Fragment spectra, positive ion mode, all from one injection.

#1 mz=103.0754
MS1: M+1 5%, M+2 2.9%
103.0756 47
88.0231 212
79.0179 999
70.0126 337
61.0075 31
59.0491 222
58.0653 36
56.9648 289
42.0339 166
Best ion formula, uncertain: C5H11O2+. May be an in-source fragment. Much of the strong signal is not assigned to this ion. Eluted at 234 s. CE 30.

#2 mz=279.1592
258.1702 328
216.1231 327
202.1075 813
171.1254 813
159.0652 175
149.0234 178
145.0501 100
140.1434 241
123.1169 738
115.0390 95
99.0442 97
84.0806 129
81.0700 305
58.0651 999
By mass alone: 159.0652 C7H11O4+, 145.0501 C6H9O4+, 140.1434 C9H18N+, 123.1169 C9H15+, 115.0390 C5H7O3+, 99.0442 C5H7O2+, 84.0806 C5H10N+, 81.0700 C6H9+, 58.0651 C3H8N+. Formula: undetermined. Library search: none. The spectrum may be mixed. Eluted at 222 s. CE 30.

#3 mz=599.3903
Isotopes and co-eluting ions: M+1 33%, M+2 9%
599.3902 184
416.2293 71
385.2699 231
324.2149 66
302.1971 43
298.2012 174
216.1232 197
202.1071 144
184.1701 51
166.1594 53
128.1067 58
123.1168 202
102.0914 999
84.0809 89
Ranked ion formulas (unconfirmed): C31H55N2O9+, score 0.61. If C31H55N2O9+: peaks explained: 416.2293 C20H34NO8+, 385.2699 C20H37N2O5+, 302.1971 C15H28NO5+, 298.2012 C16H28NO4+, 216.1232 C10H18NO4+, 202.1071 C9H16NO4+, 184.1701 C11H22NO+, 166.1594 C11H20N+, 128.1067 C7H14NO+, 123.1168 C9H15+, 102.0914 C5H12NO+, 84.0809 C5H10N+. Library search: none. Eluted at 220 s. CE 30.

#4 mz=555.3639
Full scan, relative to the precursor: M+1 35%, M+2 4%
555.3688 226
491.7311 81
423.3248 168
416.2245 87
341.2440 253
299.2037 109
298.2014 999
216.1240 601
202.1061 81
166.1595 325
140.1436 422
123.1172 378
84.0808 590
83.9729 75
Likely formula C29H50N2O8 ([M+H]+, ion C29H51N2O8+). (p = 0.86). Eluted at 221 s. CE 30.
Peaks: 84.0808 C5H10N+; 123.1172 C9H15+; 140.1436 C9H18N+; 166.1595 C11H20N+; 216.1240 C10H18NO4+; 298.2014 C16H28NO4+; 341.2440 C18H33N2O4+; 555.3688 precursor

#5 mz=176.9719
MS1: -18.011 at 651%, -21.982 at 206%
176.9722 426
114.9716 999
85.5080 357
Reads as inorganic or metal-containing ion. A better scan would help confirm this. (p = 0.78). Eluted at 231 s. CE 30.

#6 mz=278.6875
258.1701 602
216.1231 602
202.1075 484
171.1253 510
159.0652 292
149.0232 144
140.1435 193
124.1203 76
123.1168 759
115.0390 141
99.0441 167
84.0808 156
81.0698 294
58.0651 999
By mass alone: 58.0651 C3H8N+. Formula: undetermined. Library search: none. The spectrum may be mixed. Eluted at 220 s. CE 30.

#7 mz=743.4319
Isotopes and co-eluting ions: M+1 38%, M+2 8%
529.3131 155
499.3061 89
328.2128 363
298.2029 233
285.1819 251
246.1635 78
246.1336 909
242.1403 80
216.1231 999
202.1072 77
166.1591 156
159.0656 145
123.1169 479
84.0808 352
By mass alone: 166.1591 C11H20N+, 159.0656 C7H11O4+, 123.1169 C9H15+, 84.0808 C5H10N+. Formula: undetermined. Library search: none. Eluted at 227 s. CE 30.

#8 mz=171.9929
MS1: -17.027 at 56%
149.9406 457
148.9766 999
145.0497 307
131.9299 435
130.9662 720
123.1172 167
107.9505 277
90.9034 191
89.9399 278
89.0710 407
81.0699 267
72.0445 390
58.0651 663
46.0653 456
Reads as inorganic or metal-containing ion. (p = 0.80). Eluted at 220 s. CE 30.

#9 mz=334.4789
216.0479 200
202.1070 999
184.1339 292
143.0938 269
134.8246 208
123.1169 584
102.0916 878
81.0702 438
By mass alone: 123.1169 C9H15+, 102.0916 C5H12NO+, 81.0702 C6H9+. Formula: undetermined. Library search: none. The spectrum may be mixed. Eluted at 235 s. CE 30.

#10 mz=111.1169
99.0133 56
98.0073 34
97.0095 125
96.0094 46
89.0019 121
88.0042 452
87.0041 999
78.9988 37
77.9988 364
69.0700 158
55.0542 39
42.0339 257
Best ion formula, uncertain: C8H15+. May be an in-source fragment. Much of the strong signal is not assigned to this ion. The spectrum may be mixed. Eluted at 231 s. CE 30.

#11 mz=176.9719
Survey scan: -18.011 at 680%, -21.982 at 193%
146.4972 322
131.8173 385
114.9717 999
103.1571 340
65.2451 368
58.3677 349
Reads as inorganic or metal-containing ion. A better scan would help confirm this. (p = 0.78). Eluted at 223 s. CE 30.

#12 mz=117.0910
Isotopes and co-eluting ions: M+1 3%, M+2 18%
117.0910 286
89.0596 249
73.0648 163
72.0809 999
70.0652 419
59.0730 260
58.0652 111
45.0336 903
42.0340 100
Neutral losses: C2H4 to 89.0596. By mass alone: 89.0596 C4H9O2+, 73.0648 C4H9O+, 72.0809 C4H10N+, 70.0652 C4H8N+, 58.0652 C3H8N+, 45.0336 C2H5O+, 42.0340 C2H4N+. Formula: undetermined. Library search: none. Eluted at 235 s. CE 30.

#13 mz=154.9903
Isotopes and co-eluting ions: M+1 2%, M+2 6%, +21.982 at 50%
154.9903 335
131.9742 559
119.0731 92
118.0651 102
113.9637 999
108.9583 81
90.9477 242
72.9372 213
Reads as inorganic or metal-containing ion. (p = 0.80). Eluted at 228 s. CE 30.

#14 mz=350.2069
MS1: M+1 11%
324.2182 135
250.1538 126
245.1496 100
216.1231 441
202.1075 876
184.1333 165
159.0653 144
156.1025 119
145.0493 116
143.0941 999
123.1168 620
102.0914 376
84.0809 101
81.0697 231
Reads as multiply charged ion. Another ion of the same compound would help confirm this. (p = 0.90). Eluted at 225 s. CE 30.

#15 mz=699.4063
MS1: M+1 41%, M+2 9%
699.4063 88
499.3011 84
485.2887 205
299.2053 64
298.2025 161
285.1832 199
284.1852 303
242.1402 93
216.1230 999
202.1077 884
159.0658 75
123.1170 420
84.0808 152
By mass alone: 123.1170 C9H15+, 84.0808 C5H10N+. Formula: undetermined. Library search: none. Eluted at 226 s. CE 30.

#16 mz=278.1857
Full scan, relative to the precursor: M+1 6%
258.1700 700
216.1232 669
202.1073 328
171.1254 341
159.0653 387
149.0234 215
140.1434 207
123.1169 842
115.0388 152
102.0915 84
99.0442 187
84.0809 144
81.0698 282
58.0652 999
Reads as multiply charged ion. Another ion of the same compound would help confirm this. (p = 0.90). Eluted at 220 s. CE 30.

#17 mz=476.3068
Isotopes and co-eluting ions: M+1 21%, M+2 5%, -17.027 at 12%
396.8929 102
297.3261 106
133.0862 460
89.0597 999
Likely decaethylene glycol, OCCOCCOCCOCCOCCOCCOCCOCCOCCOCCO (C20H42O11, [M+NH4]+). (p = 0.89). Eluted at 230 s. CE 30.
Peaks: 89.0597 C4H9O2+ (piece *CCOCCO); 133.0862 C6H13O3+ (piece *CCOCCOCCO)
Chance of each structure for C20H42O11 [M+NH4]+: decaethylene glycol, OCCOCCOCCOCCOCCOCCOCCOCCOCCOCCO: 0.89; COC(COCCOCCOCCOCCOCCOCCOCCOCCO)OC: 0.03; other: 0.08

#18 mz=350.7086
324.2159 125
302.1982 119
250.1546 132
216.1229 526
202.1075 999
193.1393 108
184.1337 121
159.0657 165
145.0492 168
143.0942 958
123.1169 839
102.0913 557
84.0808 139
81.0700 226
By mass alone: 123.1169 C9H15+, 102.0913 C5H12NO+, 84.0808 C5H10N+, 81.0700 C6H9+. Formula: undetermined. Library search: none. The spectrum may be mixed. Eluted at 226 s. CE 30.

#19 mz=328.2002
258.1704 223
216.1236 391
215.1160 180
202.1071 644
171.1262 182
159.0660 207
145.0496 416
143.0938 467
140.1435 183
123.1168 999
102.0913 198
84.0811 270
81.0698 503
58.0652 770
Reads as multiply charged ion. Another ion of the same compound would help confirm this. (p = 0.90) The spectrum may be mixed. Eluted at 229 s. CE 30.

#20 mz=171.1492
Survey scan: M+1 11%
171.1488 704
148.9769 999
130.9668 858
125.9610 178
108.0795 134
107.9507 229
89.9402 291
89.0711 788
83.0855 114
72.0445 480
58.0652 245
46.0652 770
Best ion formula, uncertain: C9H19N2O+. Eluted at 224 s. CE 30.

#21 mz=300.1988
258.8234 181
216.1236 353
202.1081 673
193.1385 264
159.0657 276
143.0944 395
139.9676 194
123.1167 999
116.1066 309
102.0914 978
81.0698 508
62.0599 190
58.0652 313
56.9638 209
Reads as multiply charged ion. Another ion of the same compound would help confirm this. (p = 0.90) The spectrum may be mixed. Eluted at 224 s. CE 30.

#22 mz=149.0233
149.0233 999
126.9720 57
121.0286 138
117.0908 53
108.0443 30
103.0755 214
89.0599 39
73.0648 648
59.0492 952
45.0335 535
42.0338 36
Composition C8H5O3+; not identified further. A better scan would help confirm this. Much of the strong signal is not assigned to this ion. The spectrum may be mixed. Eluted at 235 s. CE 30.

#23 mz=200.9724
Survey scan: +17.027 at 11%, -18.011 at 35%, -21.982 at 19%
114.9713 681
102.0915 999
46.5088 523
Reads as inorganic or metal-containing ion. A better scan would help confirm this. (p = 0.78). Eluted at 227 s. CE 30.

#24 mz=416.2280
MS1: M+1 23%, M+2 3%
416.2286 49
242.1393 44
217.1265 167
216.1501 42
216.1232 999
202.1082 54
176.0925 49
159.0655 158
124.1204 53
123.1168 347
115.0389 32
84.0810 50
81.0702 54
Likely formula C20H33NO8 ([M+H]+, ion C20H34NO8+). (p = 0.81). Eluted at 228 s. CE 30.
Peaks: 81.0702 C6H9+; 84.0810 C5H10N+; 123.1168 C9H15+; 159.0655 C7H11O4+; 176.0925 C7H14NO4+; 202.1082 C9H16NO4+; 216.1232 C10H18NO4+; 242.1393 C12H20NO4+; 416.2286 precursor
Chance of each structure for C20H33NO8 [M+H]+: COC(=O)CCC(=O)OCCN1C(C)(C)CC(OC(=O)CCC(=O)O)CC1(C)C (in silico): 0.13; other: 0.87

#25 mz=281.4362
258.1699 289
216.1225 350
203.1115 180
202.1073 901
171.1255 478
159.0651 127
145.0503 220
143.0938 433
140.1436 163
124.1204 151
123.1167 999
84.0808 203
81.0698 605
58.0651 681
By mass alone: 81.0698 C6H9+, 58.0651 C3H8N+. Formula: undetermined. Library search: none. The spectrum may be mixed. Eluted at 222 s. CE 30.

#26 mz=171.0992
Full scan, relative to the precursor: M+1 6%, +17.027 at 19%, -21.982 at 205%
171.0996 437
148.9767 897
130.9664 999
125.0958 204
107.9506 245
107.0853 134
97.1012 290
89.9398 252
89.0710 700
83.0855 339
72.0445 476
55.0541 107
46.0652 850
Composition C7H16NaO3+; not identified further. Another ion of the same compound would help confirm this. Much of the strong signal is not assigned to this ion. Eluted at 234 s. CE 30.

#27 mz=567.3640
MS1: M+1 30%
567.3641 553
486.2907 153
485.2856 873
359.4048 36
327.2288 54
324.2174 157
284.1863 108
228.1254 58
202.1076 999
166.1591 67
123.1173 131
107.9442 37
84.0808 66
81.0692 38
Likely formula C30H50N2O8 ([M+H]+, ion C30H51N2O8+). (p = 0.73). Eluted at 226 s. CE 30.
Peaks: 84.0808 C5H10N+; 123.1173 C9H15+; 166.1591 C11H20N+; 202.1076 C9H16NO4+; 284.1863 C15H26NO4+; 324.2174 C18H30NO4+; 327.2288 C17H31N2O4+; 485.2856 C24H41N2O8+; 567.3641 precursor

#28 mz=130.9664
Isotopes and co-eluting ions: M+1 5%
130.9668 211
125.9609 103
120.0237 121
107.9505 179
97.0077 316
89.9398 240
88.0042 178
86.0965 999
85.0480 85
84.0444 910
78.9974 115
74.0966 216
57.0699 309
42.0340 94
Formula: undetermined. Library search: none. Eluted at 223 s. CE 30.

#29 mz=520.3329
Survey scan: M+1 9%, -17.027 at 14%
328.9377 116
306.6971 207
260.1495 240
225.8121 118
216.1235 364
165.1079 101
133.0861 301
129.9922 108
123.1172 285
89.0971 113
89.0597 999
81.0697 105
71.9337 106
Best ion formula, uncertain: C22H50NO12+. (p = 0.84). Eluted at 234 s. CE 30.
Peaks: 81.0697 C6H9+; 89.0597 C4H9O2+; 89.0971 C5H13O+; 123.1172 C9H15+; 133.0861 C6H13O3+; 216.1235 C10H18NO4+; 260.1495 C12H22NO5+

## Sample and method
Mass spectrometer: Thermo Orbitrap Exploris 120
Study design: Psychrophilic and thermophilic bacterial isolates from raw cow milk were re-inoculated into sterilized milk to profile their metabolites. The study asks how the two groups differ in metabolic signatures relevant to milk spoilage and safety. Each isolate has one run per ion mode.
Run details: strain: isolate ER1; material: sterilized milk culture; treatment: thermophilic isolate inoculated, 55 C for 48 hours; group: thermophile; method: positive ion mode
Title: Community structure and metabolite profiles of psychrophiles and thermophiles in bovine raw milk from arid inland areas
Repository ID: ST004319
